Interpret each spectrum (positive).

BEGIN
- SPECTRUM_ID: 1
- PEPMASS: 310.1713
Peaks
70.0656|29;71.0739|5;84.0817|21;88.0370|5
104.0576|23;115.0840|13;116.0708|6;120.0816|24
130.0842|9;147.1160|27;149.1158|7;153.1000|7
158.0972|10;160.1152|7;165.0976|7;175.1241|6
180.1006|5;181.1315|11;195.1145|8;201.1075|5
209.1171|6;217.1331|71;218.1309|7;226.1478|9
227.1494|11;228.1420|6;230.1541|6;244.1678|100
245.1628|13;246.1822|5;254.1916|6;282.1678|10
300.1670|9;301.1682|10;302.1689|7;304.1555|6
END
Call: Ion formula probably C19H21FN3+. A better scan would help confirm this. Much of the strong signal is not assigned to this ion. RT = 145 s

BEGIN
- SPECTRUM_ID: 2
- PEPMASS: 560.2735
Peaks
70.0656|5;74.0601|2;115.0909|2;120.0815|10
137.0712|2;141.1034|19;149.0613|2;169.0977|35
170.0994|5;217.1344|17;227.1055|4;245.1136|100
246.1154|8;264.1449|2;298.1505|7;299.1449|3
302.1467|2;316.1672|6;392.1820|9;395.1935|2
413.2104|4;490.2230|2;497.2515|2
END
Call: [M+H]+ of C27H37N5O8; probably CC(N)C(=O)N1CCCC1C(=O)NC(Cc1ccccc1)C(=O)N1CCCC1C(=O)NC(CCC(=O)O)C(=O)O or a near isomer. Class: Polypeptides. Confidence 0.76. RT = 145 s.
Chance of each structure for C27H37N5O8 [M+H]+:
- CC(N)C(=O)N1CCCC1C(=O)NC(Cc1ccccc1)C(=O)N1CCCC1C(=O)NC(CCC(=O)O)C(=O)O: 0.76
- not listed: 0.24
Assigned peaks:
- m/z 70.0656 C4H8N+
- m/z 120.0815 C8H10N+
- m/z 141.1034 C7H13N2O+
- m/z 169.0977 C8H13N2O2+
- m/z 217.1344 C13H17N2O+
- m/z 227.1055 C15H15O2+
- m/z 245.1136 C10H17N2O5+

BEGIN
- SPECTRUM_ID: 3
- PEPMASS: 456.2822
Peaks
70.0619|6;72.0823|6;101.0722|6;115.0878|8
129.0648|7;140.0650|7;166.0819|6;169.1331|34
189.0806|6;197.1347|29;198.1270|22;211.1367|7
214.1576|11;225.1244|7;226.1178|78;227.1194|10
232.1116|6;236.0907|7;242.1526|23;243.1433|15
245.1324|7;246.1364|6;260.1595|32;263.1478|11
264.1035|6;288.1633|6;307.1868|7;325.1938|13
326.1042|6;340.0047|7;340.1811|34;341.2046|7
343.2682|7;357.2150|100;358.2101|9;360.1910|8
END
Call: Likely formula C21H37N5O6 ([M+H]+, ion C21H38N5O6+). A better scan would help confirm this. Confidence 0.91. RT = 145 s.
Chance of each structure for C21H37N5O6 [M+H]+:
- CC(C)CC(NC(=O)C(CCC(N)=O)NC(=O)C1CCCN1C(=O)C(N)C(C)C)C(=O)O (in silico): 0.06
- CCC(C)C(NC(=O)C(CCC(N)=O)NC(=O)C1CCCN1C(=O)C(N)C(C)C)C(=O)O (in silico): 0.04
- not listed: 0.90
Assigned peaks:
- m/z 72.0823 C4H10N+
- m/z 101.0722 C4H9N2O+
- m/z 115.0878 C5H11N2O+
- m/z 129.0648 C5H9N2O2+
- m/z 166.0819 C4H12N3O4+
- m/z 169.1331 C9H17N2O+
- m/z 197.1347 C15H17+
- m/z 198.1270 C14H16N+
- m/z 214.1576 C15H20N+
- m/z 225.1244 C11H17N2O3+
- m/z 226.1178 C10H16N3O3+
- m/z 232.1116 C17H14N+
- m/z 243.1433 C10H19N4O3+
- m/z 260.1595 C11H22N3O4+ (loss of C10H16N2O2)
- m/z 288.1633 C11H22N5O4+ (loss of C10H16O2)
- m/z 325.1938 C20H25N2O2+ (loss of CH13N3O4)
- m/z 341.2046 C17H29N2O5+ (loss of C4H9N3O)
- m/z 343.2682 C17H35N4O3+ (loss of C4H3NO3)
- m/z 357.2150 C16H29N4O5+ (loss of C5H9NO)

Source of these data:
Sample origin: Pseudomonas aeruginosa
Acquired on: microTOF LC
Study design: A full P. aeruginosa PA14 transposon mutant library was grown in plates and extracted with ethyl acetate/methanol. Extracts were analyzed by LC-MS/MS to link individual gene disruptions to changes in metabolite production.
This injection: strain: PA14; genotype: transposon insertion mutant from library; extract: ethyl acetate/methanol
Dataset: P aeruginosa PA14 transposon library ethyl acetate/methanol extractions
Keywords: proteomics
